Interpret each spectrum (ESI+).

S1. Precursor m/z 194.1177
58.0656 : 188 C3H8N+; 92.1113 : 7; 107.0492 : 37 C7H7O+; 109.9586 : 7; 113.9640 : 10; 132.9040 : 9; 135.0441 : 656 C8H7O2+; 138.0664 : 12; 170.9140 : 12; 170.9736 : 7; 188.9243 : 69; 194.1176 : 999 C11H16NO2+ precursor
ID: Tentatively (4-carboxyphenyl)methyl-trimethylazanium, C[N+](C)(C)Cc1ccc(C(=O)O)cc1 or a related isomer (C11H16NO2, [M]+). Eluted at 3 s.
Ranked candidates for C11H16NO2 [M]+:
- (4-carboxyphenyl)methyl-trimethylazanium, C[N+](C)(C)Cc1ccc(C(=O)O)cc1 35%
- (3-carboxyphenyl)methyl-trimethylazanium, C[N+](C)(C)Cc1cccc(C(=O)O)c1 6%
- not listed 59%

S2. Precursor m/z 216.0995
58.0657 : 33; 124.9377 : 40; 157.0262 : 999 C8H6NaO2+; 195.1242 : 32; 196.9448 : 34; 210.8971 : 231; 216.1002 : 179 C11H15NNaO2+ precursor
ID: Ion formula probably C11H15NNaO2+. Eluted at 13 s.

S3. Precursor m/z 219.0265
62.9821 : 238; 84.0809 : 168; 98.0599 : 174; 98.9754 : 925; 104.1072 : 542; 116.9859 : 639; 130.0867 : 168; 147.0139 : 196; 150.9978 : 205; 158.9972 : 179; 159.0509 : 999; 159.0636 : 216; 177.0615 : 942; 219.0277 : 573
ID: Formula: undetermined. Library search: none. Eluted at 15 s.

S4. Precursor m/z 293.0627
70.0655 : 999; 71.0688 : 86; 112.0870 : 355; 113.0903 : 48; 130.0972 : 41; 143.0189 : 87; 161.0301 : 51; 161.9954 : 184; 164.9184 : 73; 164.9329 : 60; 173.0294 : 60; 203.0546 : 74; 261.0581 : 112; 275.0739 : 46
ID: By mass alone: 112.0870 C5H10N3+, 70.0655 C4H8N+. Possible markers: 70.0655 (proline immonium). Formula: undetermined. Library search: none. Eluted at 16 s.

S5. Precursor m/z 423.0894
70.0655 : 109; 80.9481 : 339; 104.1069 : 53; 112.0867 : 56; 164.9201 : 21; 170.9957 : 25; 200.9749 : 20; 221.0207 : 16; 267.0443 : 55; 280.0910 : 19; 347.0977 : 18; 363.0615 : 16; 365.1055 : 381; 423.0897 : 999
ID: Reads as inorganic or metal-containing ion. A better scan would help confirm this. Eluted at 16 s.

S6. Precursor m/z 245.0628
70.0662 : 14; 119.0191 : 20; 143.0198 : 12; 143.0323 : 17 C4H8NaO4+; 145.0349 : 14; 155.0196 : 27 C3H7O7+; 161.0294 : 13; 173.0293 : 20; 185.0299 : 25; 185.0432 : 20; 203.0531 : 265 C6H12NaO6+; 204.0566 : 41; 226.0687 : 24; 245.0633 : 999 C8H14NaO7+ precursor
ID: Ion formula probably C8H14NaO7+. Eluted at 16 s.

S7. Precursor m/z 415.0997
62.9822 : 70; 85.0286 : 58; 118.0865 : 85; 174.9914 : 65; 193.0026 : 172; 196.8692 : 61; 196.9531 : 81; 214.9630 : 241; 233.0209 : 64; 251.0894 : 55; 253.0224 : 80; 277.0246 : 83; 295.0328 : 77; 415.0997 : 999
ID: By mass alone: 118.0865 C5H12NO2+, 85.0286 C4H5O2+. Formula: undetermined. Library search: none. Eluted at 16 s.

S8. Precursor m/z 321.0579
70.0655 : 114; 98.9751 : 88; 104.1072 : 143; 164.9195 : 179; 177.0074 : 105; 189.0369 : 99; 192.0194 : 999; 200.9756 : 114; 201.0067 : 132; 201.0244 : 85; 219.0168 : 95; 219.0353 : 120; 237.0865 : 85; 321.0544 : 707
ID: Reads as inorganic or metal-containing ion. A better scan would help confirm this. Eluted at 16 s.

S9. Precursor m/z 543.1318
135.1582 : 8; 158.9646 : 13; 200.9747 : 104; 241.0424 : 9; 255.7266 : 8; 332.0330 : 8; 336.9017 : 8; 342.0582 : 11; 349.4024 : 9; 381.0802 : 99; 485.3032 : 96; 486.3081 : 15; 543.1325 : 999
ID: Ion formula probably C21H28NaO15+. A better scan would help confirm this. Eluted at 17 s.

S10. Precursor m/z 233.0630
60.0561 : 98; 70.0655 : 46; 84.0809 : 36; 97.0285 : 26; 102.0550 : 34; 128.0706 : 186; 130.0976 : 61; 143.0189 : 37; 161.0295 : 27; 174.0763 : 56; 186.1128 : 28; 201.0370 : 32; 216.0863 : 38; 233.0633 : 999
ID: Mass differences fit CH4O to 201.0370. By mass alone: 128.0706 C6H10NO2+, 102.0550 C4H8NO2+, 97.0285 C5H5O2+, 70.0655 C4H8N+. Possible markers: 70.0655 (proline immonium). Formula: undetermined. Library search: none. Eluted at 17 s.

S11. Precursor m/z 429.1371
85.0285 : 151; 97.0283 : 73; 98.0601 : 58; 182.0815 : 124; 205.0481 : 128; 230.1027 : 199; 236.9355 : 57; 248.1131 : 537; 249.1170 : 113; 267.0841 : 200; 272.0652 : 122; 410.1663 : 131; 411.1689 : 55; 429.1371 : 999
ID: Ion formula C17H26NaO11+; adduct and structure open. A better scan would help confirm this. Eluted at 18 s.

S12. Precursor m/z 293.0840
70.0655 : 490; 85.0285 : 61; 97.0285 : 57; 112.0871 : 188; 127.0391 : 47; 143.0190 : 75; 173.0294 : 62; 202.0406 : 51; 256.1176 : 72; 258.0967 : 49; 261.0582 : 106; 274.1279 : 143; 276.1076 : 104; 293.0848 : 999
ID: Mass differences fit CH4O to 261.0582. By mass alone: 127.0391 C6H7O3+, 112.0871 C5H10N3+, 97.0285 C5H5O2+, 85.0285 C4H5O2+, 70.0655 C4H8N+. Possible markers: 70.0655 (proline immonium). Formula: undetermined. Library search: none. Eluted at 18 s.

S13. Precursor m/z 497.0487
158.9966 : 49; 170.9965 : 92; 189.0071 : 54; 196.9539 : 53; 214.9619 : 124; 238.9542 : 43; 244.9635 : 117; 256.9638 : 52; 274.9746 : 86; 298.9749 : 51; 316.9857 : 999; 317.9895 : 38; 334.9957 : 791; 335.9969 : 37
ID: Likely iron adduct ion: FeC18H21N2O11+. Eluted at 19 s.

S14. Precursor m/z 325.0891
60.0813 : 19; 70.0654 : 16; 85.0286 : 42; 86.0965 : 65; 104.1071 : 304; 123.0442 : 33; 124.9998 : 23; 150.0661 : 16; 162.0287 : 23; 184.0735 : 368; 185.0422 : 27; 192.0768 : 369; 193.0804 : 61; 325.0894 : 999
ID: By mass alone: 123.0442 C7H7O2+, 104.1071 C5H14NO+, 86.0965 C5H12N+, 85.0286 C4H5O2+, 60.0813 C3H10N+. Possible markers: 104.1071 (choline). Formula: undetermined. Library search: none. Eluted at 24 s.

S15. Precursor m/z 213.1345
70.0655 : 999 C4H8N+; 86.0603 : 45 C4H8NO+; 87.0442 : 62 C4H7O2+; 110.0601 : 64 C6H8NO+; 112.0871 : 576 C5H10N3+; 125.0599 : 74 C7H9O2+; 151.0394 : 59; 153.0552 : 69; 154.0863 : 43 C8H12NO2+; 167.0702 : 58; 168.0639 : 55; 194.0812 : 47; 196.0953 : 44; 213.1342 : 92 C9H17N4O2+ precursor
ID: Ion C9H17N4O2+, likely [M+H]+ of C9H16N4O2; structure open. Eluted at 25 s.

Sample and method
MS platform: Q Exactive
Method: C18 RP-UHPLC Q Exactive positive
Run type: blank
Data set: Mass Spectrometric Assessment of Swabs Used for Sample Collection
